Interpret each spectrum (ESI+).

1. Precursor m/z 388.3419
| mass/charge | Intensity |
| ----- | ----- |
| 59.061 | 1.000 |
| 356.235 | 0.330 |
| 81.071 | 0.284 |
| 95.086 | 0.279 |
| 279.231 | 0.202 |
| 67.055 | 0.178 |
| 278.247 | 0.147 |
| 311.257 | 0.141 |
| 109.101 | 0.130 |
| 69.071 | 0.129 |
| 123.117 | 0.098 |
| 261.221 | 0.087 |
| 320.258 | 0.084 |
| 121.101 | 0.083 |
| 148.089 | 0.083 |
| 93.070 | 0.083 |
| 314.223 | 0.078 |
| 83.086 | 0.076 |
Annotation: Low-mass fragments fit 123.117 C9H15+, 121.101 C9H13+, 109.101 C8H13+, 95.086 C7H11+, 93.070 C7H9+, 83.086 C6H11+, 81.071 C6H9+, 69.071 C5H9+, 67.055 C5H7+, 59.061 C2H7N2+. RT 85 s.

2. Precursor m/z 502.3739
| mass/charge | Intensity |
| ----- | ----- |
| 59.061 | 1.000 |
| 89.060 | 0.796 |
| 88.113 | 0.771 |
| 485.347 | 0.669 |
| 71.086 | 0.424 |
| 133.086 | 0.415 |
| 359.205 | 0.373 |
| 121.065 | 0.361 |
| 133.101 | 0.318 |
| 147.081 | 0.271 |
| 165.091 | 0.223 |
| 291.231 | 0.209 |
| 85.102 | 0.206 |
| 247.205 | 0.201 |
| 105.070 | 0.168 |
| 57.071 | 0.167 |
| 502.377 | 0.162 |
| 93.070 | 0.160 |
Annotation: Tentative composition C27H52NO7+. Estimated probability 0.74. RT 85 s.
Peak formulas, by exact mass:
502.377 C27H52NO7+ precursor
485.347 C27H49O7+ loss of NH3
359.205 C18H31O7+
247.205 C17H27O+
165.091 C10H13O2+
147.081 C10H11O+
133.101 C10H13+
121.065 C8H9O+
105.070 C8H9+
93.070 C7H9+
85.102 C6H13+
71.086 C5H11+
57.071 C4H9+

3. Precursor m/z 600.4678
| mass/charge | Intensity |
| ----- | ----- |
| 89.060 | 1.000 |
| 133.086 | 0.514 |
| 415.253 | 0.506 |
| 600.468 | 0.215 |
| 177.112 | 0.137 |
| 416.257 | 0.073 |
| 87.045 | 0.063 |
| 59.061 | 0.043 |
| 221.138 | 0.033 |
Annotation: Likely Polidocanol, CCCCCCCCCCCCOCCOCCOCCOCCOCCOCCOCCOCCOCCO or a close isomer (C30H62O10, [M+NH4]+). Class: Organooxygen compounds. Estimated probability 0.72. RT 86 s.
Peak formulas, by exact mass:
600.468 C30H66NO10+ precursor
415.253 C18H39O10+
177.112 C8H17O4+
133.086 C6H13O3+
89.060 C4H9O2+
87.045 C4H7O2+
Candidates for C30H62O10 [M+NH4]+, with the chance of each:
Polidocanol, CCCCCCCCCCCCOCCOCCOCCOCCOCCOCCOCCOCCOCCO: 0.72
not listed: 0.28

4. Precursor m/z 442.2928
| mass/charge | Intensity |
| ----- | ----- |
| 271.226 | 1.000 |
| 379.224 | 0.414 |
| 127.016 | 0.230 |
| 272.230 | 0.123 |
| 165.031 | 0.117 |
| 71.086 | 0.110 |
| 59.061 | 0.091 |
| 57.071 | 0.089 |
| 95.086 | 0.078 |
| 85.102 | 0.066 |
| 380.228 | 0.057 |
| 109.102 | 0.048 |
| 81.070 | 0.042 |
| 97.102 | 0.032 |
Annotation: Ion C20H45NO7P+, likely [M+NH4]+ of C20H41O7P; structure open. Class: Glycerophospholipids. Estimated probability 0.86. RT 86 s.
Peak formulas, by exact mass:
379.224 C18H36O6P+ loss of C2H9NO
271.226 C16H31O3+
165.031 C5H10O4P+
127.016 C2H8O4P+
109.102 C8H13+
95.086 C7H11+
85.102 C6H13+
81.070 C6H9+
71.086 C5H11+
57.071 C4H9+
Candidates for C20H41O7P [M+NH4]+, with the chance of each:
CCCCCCCCCCCCC(=O)OCC(O)COP(=O)(OCC)OCC (in silico): 0.16
not listed: 0.84

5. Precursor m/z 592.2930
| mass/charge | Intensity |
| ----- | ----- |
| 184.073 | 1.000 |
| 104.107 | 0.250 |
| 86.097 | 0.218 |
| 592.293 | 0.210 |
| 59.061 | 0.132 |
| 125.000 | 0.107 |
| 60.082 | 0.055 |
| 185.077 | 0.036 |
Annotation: Low-mass fragments fit 104.107 C5H14NO+, 86.097 C5H12N+, 60.082 C3H10N+, 59.061 C2H7N2+. RT 87 s.

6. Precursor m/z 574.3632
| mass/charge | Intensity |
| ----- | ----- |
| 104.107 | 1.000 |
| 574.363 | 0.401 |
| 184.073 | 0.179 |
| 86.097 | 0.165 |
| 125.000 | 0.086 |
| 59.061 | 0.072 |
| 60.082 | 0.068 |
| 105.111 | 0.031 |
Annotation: Low-mass fragments fit 104.107 C5H14NO+, 86.097 C5H12N+, 60.082 C3H10N+, 59.061 C2H7N2+. RT 87 s.

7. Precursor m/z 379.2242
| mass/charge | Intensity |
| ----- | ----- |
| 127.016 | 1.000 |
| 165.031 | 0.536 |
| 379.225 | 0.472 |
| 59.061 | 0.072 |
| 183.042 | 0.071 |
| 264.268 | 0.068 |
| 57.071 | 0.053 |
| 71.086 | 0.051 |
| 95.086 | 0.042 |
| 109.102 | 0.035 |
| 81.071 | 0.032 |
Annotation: Tentative composition C18H36O6P+. May be an in-source fragment. Estimated probability 0.70. RT 88 s.
Peak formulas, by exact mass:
379.225 C18H36O6P+ precursor
183.042 C5H12O5P+
165.031 C5H10O4P+
127.016 C2H8O4P+
95.086 C7H11+
71.086 C5H11+
57.071 C4H9+

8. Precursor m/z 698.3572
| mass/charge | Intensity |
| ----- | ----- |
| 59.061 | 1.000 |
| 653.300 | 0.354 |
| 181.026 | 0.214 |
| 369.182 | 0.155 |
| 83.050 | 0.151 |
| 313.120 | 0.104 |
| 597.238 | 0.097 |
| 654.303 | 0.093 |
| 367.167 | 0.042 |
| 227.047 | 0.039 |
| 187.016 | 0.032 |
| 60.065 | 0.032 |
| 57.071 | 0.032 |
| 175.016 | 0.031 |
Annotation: Neutral losses: C2H7N to 653.300. Low-mass fragments fit 83.050 C5H7O+, 59.061 C2H7N2+. RT 88 s.

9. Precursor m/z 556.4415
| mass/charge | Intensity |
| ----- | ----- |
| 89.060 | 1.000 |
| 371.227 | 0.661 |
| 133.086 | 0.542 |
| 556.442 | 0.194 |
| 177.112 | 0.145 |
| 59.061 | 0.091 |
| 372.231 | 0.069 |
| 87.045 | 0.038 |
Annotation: Likely Octaethylene glycol monododecyl ether, CCCCCCCCCCCCOCCOCCOCCOCCOCCOCCOCCOCCO or a close isomer (C28H58O9, [M+NH4]+). Class: Organooxygen compounds. Estimated probability 0.74. RT 88 s.
Peak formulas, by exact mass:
556.442 C28H62NO9+ precursor
371.227 C16H35O9+
177.112 C8H17O4+
133.086 C6H13O3+
89.060 C4H9O2+
Candidates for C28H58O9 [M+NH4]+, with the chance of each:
Octaethylene glycol monododecyl ether, CCCCCCCCCCCCOCCOCCOCCOCCOCCOCCOCCOCCO: 0.74
not listed: 0.26

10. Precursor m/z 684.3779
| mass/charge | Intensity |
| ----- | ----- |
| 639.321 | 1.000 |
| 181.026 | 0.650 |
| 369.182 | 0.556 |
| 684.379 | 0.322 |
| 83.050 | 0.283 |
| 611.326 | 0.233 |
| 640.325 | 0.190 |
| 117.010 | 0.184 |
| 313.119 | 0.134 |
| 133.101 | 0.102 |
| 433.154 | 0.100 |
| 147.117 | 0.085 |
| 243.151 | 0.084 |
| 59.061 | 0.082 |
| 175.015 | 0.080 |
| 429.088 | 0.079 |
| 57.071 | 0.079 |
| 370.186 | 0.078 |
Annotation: Neutral losses: C2H7N to 639.321. Low-mass fragments fit 147.117 C11H15+, 133.101 C10H13+, 59.061 C2H7N2+, 57.071 C4H9+. RT 88 s.

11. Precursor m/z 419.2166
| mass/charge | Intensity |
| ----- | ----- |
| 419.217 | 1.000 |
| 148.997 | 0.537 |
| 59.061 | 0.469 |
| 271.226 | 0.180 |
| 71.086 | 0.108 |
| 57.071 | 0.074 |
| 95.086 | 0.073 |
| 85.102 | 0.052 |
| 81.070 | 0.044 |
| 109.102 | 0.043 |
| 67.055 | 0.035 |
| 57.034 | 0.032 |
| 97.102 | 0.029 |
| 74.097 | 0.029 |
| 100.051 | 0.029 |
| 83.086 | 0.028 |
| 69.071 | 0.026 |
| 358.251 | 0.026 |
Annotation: Tentative composition C18H37NaO7P+. Estimated probability 0.57. RT 88 s.
Peak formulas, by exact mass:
419.217 C18H37NaO7P+ precursor
271.226 C16H31O3+
148.997 C2H7NaO4P+
109.102 C8H13+
97.102 C7H13+
95.086 C7H11+
85.102 C6H13+
83.086 C6H11+
81.070 C6H9+
71.086 C5H11+
69.071 C5H9+
67.055 C5H7+
57.071 C4H9+
57.034 C3H5O+
Candidates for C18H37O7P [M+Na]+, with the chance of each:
CCCCCCCCCCCCC(=O)OCC(O)COP(=O)(OC)OC (in silico): 0.15
not listed: 0.85

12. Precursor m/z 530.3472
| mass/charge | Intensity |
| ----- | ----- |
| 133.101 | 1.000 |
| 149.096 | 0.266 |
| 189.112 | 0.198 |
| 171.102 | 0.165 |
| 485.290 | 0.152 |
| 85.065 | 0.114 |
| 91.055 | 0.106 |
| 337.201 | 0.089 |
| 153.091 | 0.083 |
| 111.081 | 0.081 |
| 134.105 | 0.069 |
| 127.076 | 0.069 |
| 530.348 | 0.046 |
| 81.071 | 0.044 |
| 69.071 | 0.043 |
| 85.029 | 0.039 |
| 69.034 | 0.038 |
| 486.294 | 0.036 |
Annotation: Ion C31H48NO6+, likely [M+NH4]+ of C31H44O6; structure open. Class: Benzene and substituted derivatives. Estimated probability 0.89. RT 89 s.
Peak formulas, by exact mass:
530.348 C31H48NO6+ precursor
485.290 C29H41O6+ loss of C2H7N
337.201 C19H29O5+
189.112 C9H17O4+
171.102 C9H15O3+
153.091 C9H13O2+
149.096 C10H13O+
133.101 C10H13+
127.076 C7H11O2+
111.081 C7H11O+
91.055 C7H7+
85.065 C5H9O+
81.071 C6H9+
69.071 C5H9+

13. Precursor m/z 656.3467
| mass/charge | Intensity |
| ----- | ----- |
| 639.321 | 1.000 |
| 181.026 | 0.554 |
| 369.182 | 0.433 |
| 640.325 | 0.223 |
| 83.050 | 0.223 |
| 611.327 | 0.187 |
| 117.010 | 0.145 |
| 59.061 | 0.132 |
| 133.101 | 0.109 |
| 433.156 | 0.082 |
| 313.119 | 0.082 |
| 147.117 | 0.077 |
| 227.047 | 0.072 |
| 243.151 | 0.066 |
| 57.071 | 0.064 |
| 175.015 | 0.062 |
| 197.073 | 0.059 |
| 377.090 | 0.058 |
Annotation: Neutral losses: NH3 to 639.321, CH3NO to 611.327. Low-mass fragments fit 147.117 C11H15+, 133.101 C10H13+, 83.050 C5H7O+, 59.061 C2H7N2+, 57.071 C4H9+. RT 90 s.

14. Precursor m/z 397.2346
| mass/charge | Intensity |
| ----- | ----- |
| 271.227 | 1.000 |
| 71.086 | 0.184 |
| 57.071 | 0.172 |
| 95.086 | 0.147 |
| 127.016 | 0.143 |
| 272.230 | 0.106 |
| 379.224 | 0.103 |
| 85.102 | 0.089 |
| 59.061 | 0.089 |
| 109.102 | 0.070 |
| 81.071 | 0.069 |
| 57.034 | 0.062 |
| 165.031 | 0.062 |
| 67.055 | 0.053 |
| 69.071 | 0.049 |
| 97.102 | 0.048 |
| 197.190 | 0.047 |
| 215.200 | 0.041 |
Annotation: Ion C18H38O7P+, likely [M+H]+ of C18H37O7P; structure open. Estimated probability 0.80. RT 90 s.
Peak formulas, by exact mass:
379.224 C18H36O6P+ loss of H2O
271.227 C16H31O3+
215.200 C13H27O2+
197.190 C13H25O+
165.031 C5H10O4P+
127.016 C2H8O4P+
109.102 C8H13+
97.102 C7H13+
95.086 C7H11+
85.102 C6H13+
81.071 C6H9+
71.086 C5H11+
69.071 C5H9+
67.055 C5H7+
57.071 C4H9+
57.034 C3H5O+
Candidates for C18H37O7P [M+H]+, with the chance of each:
CCCCCCCCCCCCC(=O)OCC(O)COP(=O)(OC)OC (in silico): 0.08
CCCCCCCCCCCCC(=O)OCC(O)COP(=O)(O)OCC (in silico): 0.05
not listed: 0.87

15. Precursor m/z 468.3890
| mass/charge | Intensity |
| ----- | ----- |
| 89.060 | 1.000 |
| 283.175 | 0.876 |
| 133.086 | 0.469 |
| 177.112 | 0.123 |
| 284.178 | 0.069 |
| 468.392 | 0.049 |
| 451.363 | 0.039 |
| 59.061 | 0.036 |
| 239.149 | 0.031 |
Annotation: Ion C24H54NO7+, likely [M+NH4]+ of C24H50O7; structure open. Class: Organooxygen compounds. Estimated probability 0.84. RT 92 s.
Peak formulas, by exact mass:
468.392 C24H54NO7+ precursor
283.175 C12H27O7+
Candidates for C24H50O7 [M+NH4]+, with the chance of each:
Hexaethylene glycol monododecyl ether, CCCCCCCCCCCCOCCOCCOCCOCCOCCOCCO: 0.38
CCCCCCCCCCC(C)OCCOCCOCCOCCOCCOCCO (in silico): 0.05
not listed: 0.57

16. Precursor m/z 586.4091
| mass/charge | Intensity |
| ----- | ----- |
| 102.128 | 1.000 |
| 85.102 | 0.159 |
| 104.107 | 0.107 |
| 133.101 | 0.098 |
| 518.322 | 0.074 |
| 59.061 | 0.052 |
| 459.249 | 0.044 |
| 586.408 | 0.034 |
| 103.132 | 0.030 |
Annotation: Low-mass fragments fit 133.101 C10H13+, 104.107 C5H14NO+, 102.128 C6H16N+, 85.102 C6H13+, 59.061 C2H7N2+. Tentative formulas, best first: C35H56NO6+ (75% of fragment height). RT 93 s.

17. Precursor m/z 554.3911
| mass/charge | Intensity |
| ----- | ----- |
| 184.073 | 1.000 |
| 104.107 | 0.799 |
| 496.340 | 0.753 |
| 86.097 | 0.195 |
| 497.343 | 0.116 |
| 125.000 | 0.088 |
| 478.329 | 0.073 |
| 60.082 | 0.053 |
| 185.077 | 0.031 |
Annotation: Ion C26H57N3O7P+, likely [M+NH4]+ of C26H53N2O7P; structure open. Estimated probability 0.72. RT 93 s.
Peak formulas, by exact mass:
496.340 C24H51NO7P+ loss of C2H6N2
478.329 C24H49NO6P+ loss of C2H8N2O
125.000 C2H6O4P+
104.107 C5H14NO+
86.097 C5H12N+
60.082 C3H10N+

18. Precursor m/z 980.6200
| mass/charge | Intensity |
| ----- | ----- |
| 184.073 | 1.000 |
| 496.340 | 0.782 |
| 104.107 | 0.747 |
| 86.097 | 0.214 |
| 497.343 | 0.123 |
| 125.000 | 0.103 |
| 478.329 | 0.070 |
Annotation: Low-mass fragments fit 104.107 C5H14NO+, 86.097 C5H12N+. RT 93 s.

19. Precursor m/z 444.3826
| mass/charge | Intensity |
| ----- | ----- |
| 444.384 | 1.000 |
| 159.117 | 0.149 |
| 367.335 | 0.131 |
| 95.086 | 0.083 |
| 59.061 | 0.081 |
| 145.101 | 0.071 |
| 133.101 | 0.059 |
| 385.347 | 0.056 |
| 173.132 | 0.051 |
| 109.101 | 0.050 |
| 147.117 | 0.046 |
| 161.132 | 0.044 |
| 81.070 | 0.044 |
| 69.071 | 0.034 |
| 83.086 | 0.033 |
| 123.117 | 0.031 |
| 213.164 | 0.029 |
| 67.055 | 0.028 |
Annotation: Ion C29H50NO2+, likely [M+H]+ of C29H49NO2; structure open. Class: Steroids and steroid derivatives. Estimated probability 0.75. RT 93 s.
Peak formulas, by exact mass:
444.384 C29H50NO2+ precursor
385.347 C27H45O+ loss of C2H5NO
367.335 C27H43+ loss of C2H7NO2
213.164 C16H21+
173.132 C13H17+
161.132 C12H17+
159.117 C12H15+
147.117 C11H15+
145.101 C11H13+
133.101 C10H13+
123.117 C9H15+
109.101 C8H13+
95.086 C7H11+
83.086 C6H11+
81.070 C6H9+
69.071 C5H9+
67.055 C5H7+
Candidates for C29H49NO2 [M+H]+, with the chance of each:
CC(=O)NC1CCC2(C)C(C1)C(=O)CC1C2CCC2(C)C(C(C)CCCC(C)C)CCC12 (in silico): 0.05
CC(=O)NC1CCC2(C)C3CCC4(C)C(C(C)CCCC(C)C)CCC4C3CC3OC32C1 (in silico): 0.04
CC(=O)NC1CCC2(C)C(CCC3C2CCC2(C)C3CC(=O)C2C(C)CCCC(C)C)C1: 0.03
not listed: 0.88

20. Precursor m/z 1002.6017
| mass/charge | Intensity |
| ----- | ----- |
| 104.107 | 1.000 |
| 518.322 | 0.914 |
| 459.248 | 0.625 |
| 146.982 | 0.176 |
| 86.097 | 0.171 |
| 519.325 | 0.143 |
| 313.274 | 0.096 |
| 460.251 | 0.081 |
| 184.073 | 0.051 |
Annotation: Low-mass fragments fit 104.107 C5H14NO+, 86.097 C5H12N+. RT 93 s.

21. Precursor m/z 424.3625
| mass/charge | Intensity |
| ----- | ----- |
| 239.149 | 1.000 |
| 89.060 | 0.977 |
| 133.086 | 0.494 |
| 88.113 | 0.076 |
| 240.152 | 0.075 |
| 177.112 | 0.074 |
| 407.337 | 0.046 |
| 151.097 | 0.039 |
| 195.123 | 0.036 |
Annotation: Likely Laureth-5, CCCCCCCCCCCCOCCOCCOCCOCCOCCO or a close isomer (C22H46O6, [M+NH4]+). Class: Organooxygen compounds. Estimated probability 0.78. RT 94 s.
Peak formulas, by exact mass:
407.337 C22H47O6+ loss of NH3
239.149 C10H23O6+
Candidates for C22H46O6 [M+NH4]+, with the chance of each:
Laureth-5, CCCCCCCCCCCCOCCOCCOCCOCCOCCO: 0.49
CCCCCCCCCCC(C)OCCOCCOCCOCCOCCO: 0.17
CCCCCCCCCC(CC)OCCOCCOCCOCCOCCO: 0.09
CCCCCCCC(CCCC)OCCOCCOCCOCCOCCO: 0.04
not listed: 0.21

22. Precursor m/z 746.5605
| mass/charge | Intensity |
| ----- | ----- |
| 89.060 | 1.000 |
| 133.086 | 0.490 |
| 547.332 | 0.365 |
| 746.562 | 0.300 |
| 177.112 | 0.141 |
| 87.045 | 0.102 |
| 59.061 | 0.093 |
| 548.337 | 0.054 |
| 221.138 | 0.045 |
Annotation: Tentative composition C37H80NO13+. Class: Organooxygen compounds. Estimated probability 0.66. RT 94 s.
Peak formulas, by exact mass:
746.562 C37H80NO13+ precursor
547.332 C24H51O13+
221.138 C10H21O5+
177.112 C8H17O4+
133.086 C6H13O3+
89.060 C4H9O2+
87.045 C4H7O2+
Candidates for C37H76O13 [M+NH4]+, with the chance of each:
CCCCCCCCCCCCCOCCOCCOCCOCCOCCOCCOCCOCCOCCOCCOCCOCCO: 0.16
CCCCCCCCCCCC(C)OCCOCCOCCOCCOCCOCCOCCOCCOCCOCCOCCOCCO (in silico): 0.06
not listed: 0.78

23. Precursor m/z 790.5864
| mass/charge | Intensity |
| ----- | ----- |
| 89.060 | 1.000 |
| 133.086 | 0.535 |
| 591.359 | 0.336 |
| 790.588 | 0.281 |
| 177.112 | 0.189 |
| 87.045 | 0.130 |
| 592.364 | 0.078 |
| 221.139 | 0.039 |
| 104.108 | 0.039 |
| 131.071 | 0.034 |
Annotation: Ion C39H84NO14+, likely [M+NH4]+ of C39H80O14; structure open. Class: Organooxygen compounds. Estimated probability 0.77. RT 94 s.
Peak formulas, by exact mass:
790.588 C39H84NO14+ precursor
591.359 C26H55O14+
177.112 C8H17O4+
133.086 C6H13O3+
89.060 C4H9O2+
87.045 C4H7O2+
Candidates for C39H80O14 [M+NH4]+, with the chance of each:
CCCCCCCCCCCCCOCCOCCOCCOCCOCCOCCOCCOCCOCCOCCOCCOCCOCCO: 0.30
CCCCCCCCCCCC(C)OCCOCCOCCOCCOCCOCCOCCOCCOCCOCCOCCOCCOCCO (in silico): 0.04
CC(C)CCCCCCCCCCOCCOCCOCCOCCOCCOCCOCCOCCOCCOCCOCCOCCOCCO: 0.04
not listed: 0.62

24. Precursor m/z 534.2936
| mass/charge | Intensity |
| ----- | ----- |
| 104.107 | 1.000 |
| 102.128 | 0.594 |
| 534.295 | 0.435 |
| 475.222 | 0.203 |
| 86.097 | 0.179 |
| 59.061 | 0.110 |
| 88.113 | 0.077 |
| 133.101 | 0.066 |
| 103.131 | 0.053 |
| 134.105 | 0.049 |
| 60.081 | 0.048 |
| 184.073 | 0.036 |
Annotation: Probably LPC 16:0, C24H50NO7P, as [M+K]+. Estimated probability 0.80. RT 95 s.
Peak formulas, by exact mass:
534.295 C24H50KNO7P+ precursor
475.222 C21H41KO7P+ loss of C3H9N
133.101 C10H13+
104.107 C5H14NO+
102.128 C6H16N+
88.113 C5H14N+
86.097 C5H12N+
60.081 C3H10N+

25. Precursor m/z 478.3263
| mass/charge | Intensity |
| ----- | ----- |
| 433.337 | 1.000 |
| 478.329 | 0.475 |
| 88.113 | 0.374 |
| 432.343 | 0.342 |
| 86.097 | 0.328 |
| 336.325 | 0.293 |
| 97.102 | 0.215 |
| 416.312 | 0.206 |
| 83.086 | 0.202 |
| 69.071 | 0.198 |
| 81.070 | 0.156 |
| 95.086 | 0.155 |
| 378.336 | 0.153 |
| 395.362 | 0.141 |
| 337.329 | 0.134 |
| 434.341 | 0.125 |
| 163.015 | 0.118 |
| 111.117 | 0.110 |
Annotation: Tentative composition C24H49NO6P+. Class: Glycerophospholipids. This scan alone may not settle the call. Estimated probability 0.89. RT 95 s.
Peak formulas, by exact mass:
478.329 C24H49NO6P+ precursor
378.336 C24H44NO2+ loss of H5O4P
336.325 C22H42NO+
163.015 C5H8O4P+
111.117 C8H15+
97.102 C7H13+
95.086 C7H11+
88.113 C5H14N+
86.097 C5H12N+
83.086 C6H11+
81.070 C6H9+
69.071 C5H9+

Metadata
Organism: Homo sapiens
Preparation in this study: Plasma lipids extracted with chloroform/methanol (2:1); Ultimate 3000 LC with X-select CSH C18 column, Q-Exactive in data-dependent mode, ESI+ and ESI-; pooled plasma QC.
Material: plasma
Extract: chloroform/methanol (2:1)
Data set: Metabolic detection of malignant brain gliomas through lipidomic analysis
Keywords: Malignant brain gliomas, Lipidomics
